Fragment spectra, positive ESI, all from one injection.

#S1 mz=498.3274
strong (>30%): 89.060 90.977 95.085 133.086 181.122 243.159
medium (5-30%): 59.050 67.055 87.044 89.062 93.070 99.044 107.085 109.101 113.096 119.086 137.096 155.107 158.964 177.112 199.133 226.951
C23H48NO10+; most likely C23H44O10 as [M+NH4]+. No structure assigned. This scan alone may not settle the call. Retention time: 3.9 min.
Annotated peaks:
  59.050 C3H7O+
  67.055 C5H7+
  87.044 C4H7O2+
  89.060 C4H9O2+
  93.070 C7H9+
  95.085 C7H11+
  99.044 C5H7O2+
  107.085 C8H11+
  109.101 C8H13+
  113.096 C7H13O+
  119.086 C9H11+
  133.086 C6H13O3+
  137.096 C9H13O+
  155.107 C9H15O2+
  177.112 C8H17O4+
  181.122 C11H17O2+
  199.133 C11H19O3+
  243.159 C13H23O4+

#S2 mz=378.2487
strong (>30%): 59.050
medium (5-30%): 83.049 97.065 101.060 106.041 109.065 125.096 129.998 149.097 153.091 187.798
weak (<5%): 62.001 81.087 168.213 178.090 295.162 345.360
C18H36NO7+; most likely C18H32O7 as [M+NH4]+. No structure assigned. Retention time: 3.4 min.
Annotated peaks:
  59.050 C3H7O+
  83.049 C5H7O+
  97.065 C6H9O+
  101.060 C5H9O2+
  109.065 C7H9O+
  125.096 C8H13O+
  149.097 C10H13O+
  153.091 C9H13O2+

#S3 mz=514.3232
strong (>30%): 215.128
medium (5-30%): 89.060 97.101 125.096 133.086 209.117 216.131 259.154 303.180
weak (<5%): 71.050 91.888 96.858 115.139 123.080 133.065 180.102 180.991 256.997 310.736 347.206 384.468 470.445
C23H48NO11+; most likely C23H44O11 as [M+NH4]+. No structure assigned. Retention time: 3.6 min.
Annotated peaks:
  71.050 C4H7O+
  89.060 C4H9O2+
  97.101 C7H13+
  123.080 C8H11O+
  125.096 C8H13O+
  133.065 C9H9O+
  133.086 C6H13O3+
  180.102 C10H14NO2+
  209.117 C12H17O3+
  215.128 C11H19O4+
  259.154 C13H23O5+

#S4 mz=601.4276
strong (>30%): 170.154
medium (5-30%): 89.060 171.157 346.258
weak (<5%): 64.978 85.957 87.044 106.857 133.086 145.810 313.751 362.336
Low-mass fragments fit 170.154 C10H20NO+, 89.060 C4H9O2+. Retention time: 3.9 min.

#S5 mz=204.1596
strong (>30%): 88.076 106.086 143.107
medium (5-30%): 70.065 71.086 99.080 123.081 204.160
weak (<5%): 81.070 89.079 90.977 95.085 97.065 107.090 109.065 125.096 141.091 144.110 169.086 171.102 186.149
Likely N,N-bis(2-hydroxyethyl)hexanamide, CCCCCC(=O)N(CCO)CCO (C10H21NO3, [M+H]+). Class: Fatty Acyls. Retention time: 2.6 min.
Annotated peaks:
  70.065 C4H8N+
  71.086 C5H11+
  88.076 C4H10NO+
  99.080 C6H11O+
  106.086 C4H12NO2+
  123.081 C8H11O+
  143.107 C8H15O2+
  186.149 C10H20NO2+
  204.160 precursor
Structure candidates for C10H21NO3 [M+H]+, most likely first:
  N,N-bis(2-hydroxyethyl)hexanamide, CCCCCC(=O)N(CCO)CCO: 0.73
  something else: 0.27

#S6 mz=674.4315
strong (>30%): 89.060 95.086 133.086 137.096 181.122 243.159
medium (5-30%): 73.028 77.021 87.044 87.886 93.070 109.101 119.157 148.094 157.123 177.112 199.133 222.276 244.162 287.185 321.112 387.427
Best ion formula, uncertain: C31H64NO14+. Retention time: 4.0 min.
Annotated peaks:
  73.028 C3H5O2+
  87.044 C4H7O2+
  89.060 C4H9O2+
  93.070 C7H9+
  95.086 C7H11+
  109.101 C8H13+
  133.086 C6H13O3+
  137.096 C9H13O+
  157.123 C9H17O2+
  177.112 C8H17O4+
  181.122 C11H17O2+
  199.133 C11H19O3+
  243.159 C13H23O4+
  287.185 C15H27O5+
  321.112 C20H17O4+
Structure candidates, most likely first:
  CC(C)(C)OC(=O)CCOCCOCCOCCOCCOCCOCCOCCOCCOCCOCCOCCOCCN as [M+H]+: 0.14
  CCCCCCC(=O)OCCOCCOCCOCCOCCOCCOCCOCCOCCOCCOCCOC(C)=O as [M+NH4]+: 0.06
  something else: 0.80

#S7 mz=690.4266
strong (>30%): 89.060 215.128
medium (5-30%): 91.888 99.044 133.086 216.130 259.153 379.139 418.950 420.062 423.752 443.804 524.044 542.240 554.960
Best ion formula, uncertain: C31H64NO15+. Retention time: 3.7 min.
Annotated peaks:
  89.060 C4H9O2+
  99.044 C5H7O2+
  133.086 C6H13O3+
  215.128 C11H19O4+
  259.153 C13H23O5+
  379.139 C19H23O8+
Structure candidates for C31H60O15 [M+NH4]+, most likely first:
  C#CCOCCOCCOCCOCCOCCOCCOCCOCCOCCOCCOCCOCCOCCOCCO: 0.35
  CC=C(C)C(=O)OCCOCCOCCOCCOCCOCCOCCOCCOCCOCCOCCOCCOCCO: 0.06
  something else: 0.59

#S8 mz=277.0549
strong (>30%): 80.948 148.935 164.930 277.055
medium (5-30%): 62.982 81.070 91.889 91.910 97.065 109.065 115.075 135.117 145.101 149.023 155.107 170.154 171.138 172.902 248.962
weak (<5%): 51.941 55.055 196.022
Low-mass fragments fit 115.075 C6H11O2+, 97.065 C6H9O+, 81.070 C6H9+, 55.055 C4H7+. Retention time: 3.5 min.

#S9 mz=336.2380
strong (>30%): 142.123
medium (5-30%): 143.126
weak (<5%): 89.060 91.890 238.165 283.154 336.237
Best ion formula, uncertain: C16H34NO6+. Retention time: 3.1 min.
Annotated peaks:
  142.123 C8H16NO+
  336.237 precursor

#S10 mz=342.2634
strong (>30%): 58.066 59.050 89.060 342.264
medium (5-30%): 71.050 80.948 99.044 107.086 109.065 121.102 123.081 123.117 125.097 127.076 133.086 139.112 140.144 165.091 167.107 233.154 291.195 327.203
Best ion formula, uncertain: C19H36NO4+. Retention time: 3.4 min.
Annotated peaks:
  58.066 C3H8N+
  59.050 C3H7O+
  71.050 C4H7O+
  99.044 C5H7O2+
  107.086 C8H11+
  109.065 C7H9O+
  121.102 C9H13+
  123.081 C8H11O+
  123.117 C9H15+
  125.097 C8H13O+
  127.076 C7H11O2+
  139.112 C9H15O+
  140.144 C9H18N+
  165.091 C10H13O2+
  167.107 C10H15O2+
  342.264 precursor

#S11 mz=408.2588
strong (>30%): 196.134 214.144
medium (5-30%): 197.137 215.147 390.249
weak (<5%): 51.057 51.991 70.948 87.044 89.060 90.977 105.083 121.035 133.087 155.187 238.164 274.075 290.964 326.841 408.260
Candidate ion formulas, none certain: C19H38NO8+ (48% of fragment height). If C19H38NO8+: fragment formulas: 390.249 C19H36NO7+, 214.144 C11H20NO3+, 196.134 C11H18NO2+, 89.060 C4H9O2+. Retention time: 3.0 min.

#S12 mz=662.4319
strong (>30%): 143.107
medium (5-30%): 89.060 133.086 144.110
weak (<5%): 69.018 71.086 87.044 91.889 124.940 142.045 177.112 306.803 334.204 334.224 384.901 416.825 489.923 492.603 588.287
Likely CCCCCC(=O)OCCOCCOCCOCCOCCOCCOCCOCCOCCOCCOCCOCCO (C30H60O14, [M+NH4]+). Class: Fatty Acyls. Retention time: 4.0 min.
Annotated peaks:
  89.060 C4H9O2+
  133.086 C6H13O3+
  143.107 C8H15O2+
Structure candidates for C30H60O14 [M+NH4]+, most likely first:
  CCCCCC(=O)OCCOCCOCCOCCOCCOCCOCCOCCOCCOCCOCCOCCO: 0.74
  something else: 0.26

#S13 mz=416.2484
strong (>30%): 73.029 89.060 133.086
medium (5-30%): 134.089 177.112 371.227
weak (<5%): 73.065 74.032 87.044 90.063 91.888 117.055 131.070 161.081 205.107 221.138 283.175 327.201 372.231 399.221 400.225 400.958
C17H38NO10+; most likely C17H34O10 as [M+NH4]+. No structure assigned. Class: Carboxylic acids and derivatives. Retention time: 2.7 min.
Annotated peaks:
  73.029 C3H5O2+
  87.044 C4H7O2+
  89.060 C4H9O2+
  133.086 C6H13O3+
  177.112 C8H17O4+
  205.107 C9H17O5+
  371.227 C16H35O9+
  399.221 C17H35O10+
Structure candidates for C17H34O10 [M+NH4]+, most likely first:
  O=COCCOCCOCCOCCOCCOCCOCCOCCO (in silico): 0.21
  something else: 0.79

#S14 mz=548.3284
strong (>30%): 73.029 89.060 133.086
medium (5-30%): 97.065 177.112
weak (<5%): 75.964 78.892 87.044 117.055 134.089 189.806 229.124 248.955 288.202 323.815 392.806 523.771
C23H50NO13+; most likely C23H46O13 as [M+NH4]+. No structure assigned. Class: Carboxylic acids and derivatives. Retention time: 2.9 min.
Annotated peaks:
  73.029 C3H5O2+
  87.044 C4H7O2+
  89.060 C4H9O2+
  97.065 C6H9O+
  117.055 C5H9O3+
  133.086 C6H13O3+
  177.112 C8H17O4+
Structure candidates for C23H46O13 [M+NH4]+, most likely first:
  O=COCCOCCOCCOCCOCCOCCOCCOCCOCCOCCOCCO (in silico): 0.20
  something else: 0.80

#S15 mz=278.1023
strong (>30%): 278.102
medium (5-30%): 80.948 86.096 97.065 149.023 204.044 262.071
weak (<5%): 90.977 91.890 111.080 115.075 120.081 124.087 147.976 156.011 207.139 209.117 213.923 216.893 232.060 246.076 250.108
Precursor loses CO to 250.108, CH4O to 246.076, C2H6O to 232.060. Low-mass fragments fit 124.087 C6H10N3+, 120.081 C8H10N+, 115.075 C6H11O2+, 111.080 C7H11O+, 97.065 C6H9O+. Often a marker: 120.081 (phenylalanine immonium); isomers are possible. Retention time: 2.6 min.

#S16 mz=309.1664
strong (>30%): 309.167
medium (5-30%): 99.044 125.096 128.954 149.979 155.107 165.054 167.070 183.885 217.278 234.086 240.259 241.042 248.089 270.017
Best ion formula, uncertain: C15H26NaO5+. This ion alone may not settle the call. Retention time: 2.7 min.

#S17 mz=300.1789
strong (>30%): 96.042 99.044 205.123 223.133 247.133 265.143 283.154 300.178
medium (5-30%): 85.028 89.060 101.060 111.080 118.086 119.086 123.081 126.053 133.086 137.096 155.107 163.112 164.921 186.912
Best ion formula, uncertain: C15H26NO5+. Retention time: 3.3 min.
Annotated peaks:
  85.028 C4H5O2+
  89.060 C4H9O2+
  99.044 C5H7O2+
  101.060 C5H9O2+
  111.080 C7H11O+
  119.086 C9H11+
  123.081 C8H11O+
  133.086 C6H13O3+
  137.096 C9H13O+
  155.107 C9H15O2+
  163.112 C11H15O+
  205.123 C13H17O2+
  223.133 C13H19O3+
  247.133 C15H19O3+
  265.143 C15H21O4+
  283.154 C15H23O5+
  300.178 precursor

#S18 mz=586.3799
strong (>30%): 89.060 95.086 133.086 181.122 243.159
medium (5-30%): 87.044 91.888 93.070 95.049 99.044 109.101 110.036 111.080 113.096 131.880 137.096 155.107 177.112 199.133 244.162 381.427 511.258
Best ion formula, uncertain: C27H56NO12+. This spectrum alone may not be enough to confirm it. Retention time: 4.0 min.
Annotated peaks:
  87.044 C4H7O2+
  89.060 C4H9O2+
  93.070 C7H9+
  95.049 C6H7O+
  95.086 C7H11+
  99.044 C5H7O2+
  109.101 C8H13+
  111.080 C7H11O+
  113.096 C7H13O+
  133.086 C6H13O3+
  137.096 C9H13O+
  155.107 C9H15O2+
  177.112 C8H17O4+
  181.122 C11H17O2+
  199.133 C11H19O3+
  243.159 C13H23O4+

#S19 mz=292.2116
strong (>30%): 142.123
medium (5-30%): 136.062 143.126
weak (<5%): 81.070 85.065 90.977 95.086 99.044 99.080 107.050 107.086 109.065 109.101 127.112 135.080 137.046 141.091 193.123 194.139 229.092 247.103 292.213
Best ion formula, uncertain: C14H30NO5+. Retention time: 3.0 min.
Annotated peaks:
  142.123 C8H16NO+
  292.213 precursor

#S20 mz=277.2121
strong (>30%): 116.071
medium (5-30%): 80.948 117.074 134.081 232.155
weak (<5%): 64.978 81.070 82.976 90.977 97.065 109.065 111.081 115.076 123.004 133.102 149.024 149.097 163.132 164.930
C13H29N2O4+; most likely C13H25NO4 as [M+NH4]+. No structure assigned. Retention time: 3.3 min.
Annotated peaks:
  116.071 C5H10NO2+
  134.081 C5H12NO3+
  232.155 C11H22NO4+

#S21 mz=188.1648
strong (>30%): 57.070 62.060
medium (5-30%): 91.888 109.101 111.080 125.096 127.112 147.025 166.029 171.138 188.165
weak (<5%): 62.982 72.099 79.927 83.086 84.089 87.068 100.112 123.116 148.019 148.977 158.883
[M+H]+ of C10H21NO2; best candidate, uncertain: NAE 8:0, CCCCCCCC(=O)NCCO. Class: Organonitrogen compounds. Retention time: 3.5 min.
Annotated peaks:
  57.070 C4H9+
  62.060 C2H8NO+
  83.086 C6H11+
  100.112 C6H14N+
  109.101 C8H13+
  111.080 C7H11O+
  123.116 C9H15+
  125.096 C8H13O+
  127.112 C8H15O+
  171.138 C10H19O2+
  188.165 precursor
Structure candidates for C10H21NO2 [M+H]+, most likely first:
  NAE 8:0, CCCCCCCC(=O)NCCO: 0.64
  something else: 0.36

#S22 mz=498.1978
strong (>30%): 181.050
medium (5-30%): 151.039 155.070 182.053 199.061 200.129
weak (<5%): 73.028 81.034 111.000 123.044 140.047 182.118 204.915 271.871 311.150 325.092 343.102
[M+NH4]+ of C23H28O11; a weak lead is COc1cc(C(=O)OCC2OC(OCCc3ccc(O)cc3)C(O)C(O)C2O)cc(OC)c1O or something close to it. Class: Tannins. Retention time: 2.9 min.
Annotated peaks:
  81.034 C5H5O+
  151.039 C8H7O3+
  155.070 C8H11O3+
  181.050 C9H9O4+
  199.061 C9H11O5+
  200.129 C10H18NO3+
  325.092 C15H17O8+
  343.102 C15H19O9+
Structure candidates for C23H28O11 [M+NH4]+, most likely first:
  COc1cc(C(=O)OCC2OC(Oc3cc(C)c(O)cc3C)C(O)C(O)C2O)cc(OC)c1O: 0.07
  COc1cc(C(=O)OCC2OC(OCCc3ccc(O)cc3)C(O)C(O)C2O)cc(OC)c1O: 0.03
  something else: 0.90

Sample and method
Organism or sample type: Homo sapiens
MS platform: Q Exactive
Material: stool
Method: positive mode, Q Exactive
Clinical group: schizophrenia
Data set: Schizophrenia and aging study
